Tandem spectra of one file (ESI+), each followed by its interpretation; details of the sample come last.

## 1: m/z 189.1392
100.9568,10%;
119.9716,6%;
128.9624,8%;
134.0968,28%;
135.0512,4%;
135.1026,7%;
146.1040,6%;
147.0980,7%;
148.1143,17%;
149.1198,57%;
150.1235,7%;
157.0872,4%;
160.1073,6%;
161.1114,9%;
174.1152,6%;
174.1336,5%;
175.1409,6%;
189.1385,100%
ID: Ion formula C12H17N2+; adduct and structure open. A better scan would help confirm this. Confidence 0.96. RT = 13.6 min.
Peaks: 134.0968 C9H12N+ loss of C3H5N | 189.1385 C12H17N2+ (precursor)

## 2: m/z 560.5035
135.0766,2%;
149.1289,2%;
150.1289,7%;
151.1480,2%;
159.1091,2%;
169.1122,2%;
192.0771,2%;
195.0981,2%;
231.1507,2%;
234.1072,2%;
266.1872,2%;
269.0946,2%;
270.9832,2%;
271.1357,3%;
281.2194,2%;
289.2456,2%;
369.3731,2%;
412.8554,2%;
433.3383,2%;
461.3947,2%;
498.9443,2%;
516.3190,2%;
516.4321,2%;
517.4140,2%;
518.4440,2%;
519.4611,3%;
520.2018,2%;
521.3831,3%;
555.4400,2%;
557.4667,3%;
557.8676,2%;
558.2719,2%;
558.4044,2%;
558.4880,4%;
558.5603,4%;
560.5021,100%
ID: Tentative composition C34H67NNaO3+. Another ion of the same compound would help confirm this. RT = 13.8 min

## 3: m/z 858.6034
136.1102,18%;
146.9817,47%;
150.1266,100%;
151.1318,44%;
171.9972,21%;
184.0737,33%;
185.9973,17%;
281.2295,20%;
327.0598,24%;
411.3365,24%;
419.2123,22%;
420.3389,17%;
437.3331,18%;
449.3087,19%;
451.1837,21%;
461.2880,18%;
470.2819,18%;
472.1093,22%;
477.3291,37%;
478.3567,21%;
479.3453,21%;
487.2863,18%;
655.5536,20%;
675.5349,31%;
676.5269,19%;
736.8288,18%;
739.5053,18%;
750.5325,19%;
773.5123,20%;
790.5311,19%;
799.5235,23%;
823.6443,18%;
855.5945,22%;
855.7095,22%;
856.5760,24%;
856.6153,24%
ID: Losses from the precursor: C3H9N to 799.5235, C5H8 to 790.5311. RT = 13.2 min

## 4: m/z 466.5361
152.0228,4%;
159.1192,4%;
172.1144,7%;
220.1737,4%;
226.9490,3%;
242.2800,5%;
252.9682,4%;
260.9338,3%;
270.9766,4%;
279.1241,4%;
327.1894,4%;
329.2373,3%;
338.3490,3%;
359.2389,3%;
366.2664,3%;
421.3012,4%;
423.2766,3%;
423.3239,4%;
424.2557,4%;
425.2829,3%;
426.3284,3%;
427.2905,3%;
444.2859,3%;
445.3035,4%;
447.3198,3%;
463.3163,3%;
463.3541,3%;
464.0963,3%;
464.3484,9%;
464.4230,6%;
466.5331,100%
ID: Tentative composition C32H68N+. A better scan would help confirm this. RT = 13.2 min

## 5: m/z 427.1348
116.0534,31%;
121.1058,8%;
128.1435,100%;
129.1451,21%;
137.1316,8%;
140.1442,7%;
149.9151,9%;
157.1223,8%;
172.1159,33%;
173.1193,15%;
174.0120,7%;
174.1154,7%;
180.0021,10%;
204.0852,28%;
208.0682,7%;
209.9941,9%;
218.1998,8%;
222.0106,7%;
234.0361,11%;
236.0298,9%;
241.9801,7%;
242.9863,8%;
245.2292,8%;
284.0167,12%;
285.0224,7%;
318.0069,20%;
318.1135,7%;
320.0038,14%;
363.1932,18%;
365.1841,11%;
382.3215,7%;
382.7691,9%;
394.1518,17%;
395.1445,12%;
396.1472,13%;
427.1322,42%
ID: Small ions: 140.1442 C9H18N+, 128.1435 C8H18N+. RT = 13.4 min

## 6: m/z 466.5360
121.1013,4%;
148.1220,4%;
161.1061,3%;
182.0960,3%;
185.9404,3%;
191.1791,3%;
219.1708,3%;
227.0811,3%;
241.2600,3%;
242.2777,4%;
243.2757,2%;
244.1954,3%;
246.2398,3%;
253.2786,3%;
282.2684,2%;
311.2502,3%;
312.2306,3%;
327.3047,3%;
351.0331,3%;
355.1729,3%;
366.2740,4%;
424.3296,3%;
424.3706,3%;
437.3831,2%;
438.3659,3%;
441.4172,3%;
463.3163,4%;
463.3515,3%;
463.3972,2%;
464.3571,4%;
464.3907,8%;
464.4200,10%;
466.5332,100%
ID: Tentative composition C32H68N+. A better scan would help confirm this. RT = 14.1 min

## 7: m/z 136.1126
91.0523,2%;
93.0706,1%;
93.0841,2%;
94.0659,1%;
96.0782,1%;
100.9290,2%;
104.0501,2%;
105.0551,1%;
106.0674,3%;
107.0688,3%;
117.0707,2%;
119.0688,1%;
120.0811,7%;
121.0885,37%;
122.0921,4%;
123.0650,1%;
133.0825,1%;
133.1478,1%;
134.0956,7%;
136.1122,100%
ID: Ion formula C9H14N+; adduct and structure open. A better scan would help confirm this. Confidence 0.90. RT = 13.6 min.
Peaks: 91.0523 C7H7+ loss of C2H7N | 93.0706 C7H9+ loss of C2H5N | 120.0811 C8H10N+ loss of CH4 | 136.1122 C9H14N+ (precursor)

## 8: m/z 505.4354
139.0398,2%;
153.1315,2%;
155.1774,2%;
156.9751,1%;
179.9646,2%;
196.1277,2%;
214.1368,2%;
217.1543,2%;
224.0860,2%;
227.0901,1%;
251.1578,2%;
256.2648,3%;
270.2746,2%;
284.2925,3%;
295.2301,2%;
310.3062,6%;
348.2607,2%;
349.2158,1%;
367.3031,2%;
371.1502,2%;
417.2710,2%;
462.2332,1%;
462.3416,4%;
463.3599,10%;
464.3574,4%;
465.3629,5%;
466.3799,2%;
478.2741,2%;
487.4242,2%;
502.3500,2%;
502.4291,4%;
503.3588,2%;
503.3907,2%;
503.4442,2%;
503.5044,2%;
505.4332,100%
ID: Losses from the precursor: H2O to 487.4242. Small ions: 155.1774 C11H23+. RT = 14.1 min

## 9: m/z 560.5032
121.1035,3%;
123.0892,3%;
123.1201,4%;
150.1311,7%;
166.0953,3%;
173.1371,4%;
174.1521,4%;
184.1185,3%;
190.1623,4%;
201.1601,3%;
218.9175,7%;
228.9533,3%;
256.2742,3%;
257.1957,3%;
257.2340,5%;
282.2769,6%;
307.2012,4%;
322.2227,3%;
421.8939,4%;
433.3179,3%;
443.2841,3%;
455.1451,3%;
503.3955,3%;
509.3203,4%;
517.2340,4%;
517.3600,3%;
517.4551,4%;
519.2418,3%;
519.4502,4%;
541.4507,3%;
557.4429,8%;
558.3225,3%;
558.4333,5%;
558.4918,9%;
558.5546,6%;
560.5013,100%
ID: Ion formula C34H67NNaO3+; adduct and structure open. Another ion of the same compound would help confirm this. RT = 13.5 min

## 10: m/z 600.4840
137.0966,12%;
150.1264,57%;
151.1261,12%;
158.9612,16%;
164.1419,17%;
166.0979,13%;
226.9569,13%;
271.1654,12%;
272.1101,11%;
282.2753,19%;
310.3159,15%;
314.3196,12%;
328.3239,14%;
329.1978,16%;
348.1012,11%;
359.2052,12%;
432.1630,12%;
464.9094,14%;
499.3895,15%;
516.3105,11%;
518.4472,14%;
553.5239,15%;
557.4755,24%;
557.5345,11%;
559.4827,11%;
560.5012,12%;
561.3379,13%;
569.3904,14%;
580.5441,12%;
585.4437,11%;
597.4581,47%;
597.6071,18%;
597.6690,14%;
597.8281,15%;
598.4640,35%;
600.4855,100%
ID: Losses from the precursor: HNCO to 557.4755. Candidate ion formulas, none certain: C34H66NO7+ (score 0.19, explains 60%); C41H62NO2+ (score 0.09, explains 56%). RT = 13.9 min

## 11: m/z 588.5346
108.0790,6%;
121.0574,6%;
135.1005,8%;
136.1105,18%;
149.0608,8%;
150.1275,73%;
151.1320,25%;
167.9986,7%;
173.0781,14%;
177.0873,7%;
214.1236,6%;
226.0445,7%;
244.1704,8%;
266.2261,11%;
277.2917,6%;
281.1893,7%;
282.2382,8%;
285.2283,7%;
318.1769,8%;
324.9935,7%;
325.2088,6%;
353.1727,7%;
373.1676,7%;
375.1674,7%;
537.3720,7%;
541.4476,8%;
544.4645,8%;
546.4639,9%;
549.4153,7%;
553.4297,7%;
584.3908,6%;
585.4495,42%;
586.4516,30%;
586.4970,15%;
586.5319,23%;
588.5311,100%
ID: Ion formula C36H71NNaO3+; adduct and structure open. Another ion of the same compound would help confirm this. RT = 13.8 min

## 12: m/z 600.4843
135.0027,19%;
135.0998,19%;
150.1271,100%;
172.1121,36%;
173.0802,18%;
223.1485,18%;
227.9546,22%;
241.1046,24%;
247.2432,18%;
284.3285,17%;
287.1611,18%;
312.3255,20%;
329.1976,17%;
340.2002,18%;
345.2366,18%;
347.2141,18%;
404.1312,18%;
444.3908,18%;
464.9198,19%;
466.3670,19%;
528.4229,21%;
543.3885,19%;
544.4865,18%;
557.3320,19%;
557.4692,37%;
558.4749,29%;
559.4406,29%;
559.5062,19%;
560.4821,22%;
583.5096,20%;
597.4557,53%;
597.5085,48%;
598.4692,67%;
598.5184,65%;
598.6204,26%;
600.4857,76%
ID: Losses from the precursor: C2H2O to 558.4749. Small ions: 135.0998 C6H15O3+. RT = 13.8 min

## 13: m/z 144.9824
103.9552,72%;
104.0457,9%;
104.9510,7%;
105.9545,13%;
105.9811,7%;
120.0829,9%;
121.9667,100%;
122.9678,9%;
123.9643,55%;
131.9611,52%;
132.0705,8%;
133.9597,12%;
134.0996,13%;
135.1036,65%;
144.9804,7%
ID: Likely inorganic or metal-containing ion. Confidence 0.80. RT = 14.1 min

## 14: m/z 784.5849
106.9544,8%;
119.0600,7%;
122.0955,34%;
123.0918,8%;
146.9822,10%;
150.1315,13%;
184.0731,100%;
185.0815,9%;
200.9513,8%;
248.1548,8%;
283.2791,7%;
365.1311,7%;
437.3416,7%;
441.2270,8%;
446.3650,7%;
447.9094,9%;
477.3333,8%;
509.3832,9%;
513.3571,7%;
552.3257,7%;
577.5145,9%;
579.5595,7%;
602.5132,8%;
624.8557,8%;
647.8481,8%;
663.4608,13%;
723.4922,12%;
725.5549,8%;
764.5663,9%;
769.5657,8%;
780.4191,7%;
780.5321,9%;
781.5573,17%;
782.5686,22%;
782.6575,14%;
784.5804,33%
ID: Probably PC 36:3, C44H82NO8P, as [M+H]+. Confidence 0.75. RT = 13.5 min.
Peaks: 106.9544 CO4P+ | 122.0955 C8H12N+ | 146.9822 C4H4O4P+ | 185.0815 C9H13O4+ | 446.3650 C28H48NO3+ | 477.3333 C25H50O6P+ | 513.3571 C25H54O8P+ | 602.5132 C38H68NO4+ | 725.5549 C42H78O7P+ loss of C2H5NO | 784.5804 C44H83NO8P+ (precursor)

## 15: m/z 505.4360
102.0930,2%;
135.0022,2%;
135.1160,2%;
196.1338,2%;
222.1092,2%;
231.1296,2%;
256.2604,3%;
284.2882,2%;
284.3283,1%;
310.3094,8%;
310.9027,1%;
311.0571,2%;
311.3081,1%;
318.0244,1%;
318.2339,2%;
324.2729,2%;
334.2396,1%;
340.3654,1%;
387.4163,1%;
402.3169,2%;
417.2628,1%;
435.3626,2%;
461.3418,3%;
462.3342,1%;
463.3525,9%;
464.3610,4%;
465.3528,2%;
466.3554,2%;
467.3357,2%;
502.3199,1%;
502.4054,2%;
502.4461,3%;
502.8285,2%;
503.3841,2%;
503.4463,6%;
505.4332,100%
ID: Tentative composition C29H58N2NaO3+. A better scan would help confirm this. RT = 14.2 min

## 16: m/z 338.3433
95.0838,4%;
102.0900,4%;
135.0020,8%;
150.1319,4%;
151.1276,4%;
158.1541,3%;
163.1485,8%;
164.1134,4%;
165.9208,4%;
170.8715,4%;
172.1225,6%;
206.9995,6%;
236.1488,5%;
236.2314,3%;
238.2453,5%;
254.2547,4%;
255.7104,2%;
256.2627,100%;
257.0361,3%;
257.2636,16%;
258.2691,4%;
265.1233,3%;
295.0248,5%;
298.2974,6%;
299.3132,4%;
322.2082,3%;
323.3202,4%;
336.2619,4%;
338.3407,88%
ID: C22H44NO+; most likely C22H43NO as [M+H]+. No structure assigned. Confidence 0.82. RT = 13.1 min.
Peaks: 102.0900 C5H12NO+ | 163.1485 C12H19+ | 256.2627 C16H34NO+ loss of C6H10 | 338.3407 C22H44NO+ (precursor)

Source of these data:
Source given for the study: mixed oral bacterial isolates
MS platform: maXis
Material: biofilm extract
Study: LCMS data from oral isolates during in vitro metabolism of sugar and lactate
Tags: oral bacteria
